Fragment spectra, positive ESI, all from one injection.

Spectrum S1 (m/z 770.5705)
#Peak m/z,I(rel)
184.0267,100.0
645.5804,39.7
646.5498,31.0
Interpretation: Ion formula C43H81NO8P+; adduct and structure open. This scan alone may not settle the call. Eluted at 18.1 min.

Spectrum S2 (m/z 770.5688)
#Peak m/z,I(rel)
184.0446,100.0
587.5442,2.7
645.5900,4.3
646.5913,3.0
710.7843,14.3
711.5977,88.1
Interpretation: Ion formula probably C43H81NO8P+. This scan alone may not settle the call. Eluted at 18.5 min.

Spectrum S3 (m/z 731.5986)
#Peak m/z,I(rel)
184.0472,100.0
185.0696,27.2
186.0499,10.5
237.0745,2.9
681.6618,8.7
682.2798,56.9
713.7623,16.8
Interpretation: Ion formula probably C41H82N2O6P+. What was isolated is the M+2 isotope of that ion. Eluted at 18.6 min.

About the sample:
Species: Homo sapiens
Acquired on: LTQ Velos ETD
Material: blood plasma
Method: LC-MS/MS lipidomics positive mode
Clinical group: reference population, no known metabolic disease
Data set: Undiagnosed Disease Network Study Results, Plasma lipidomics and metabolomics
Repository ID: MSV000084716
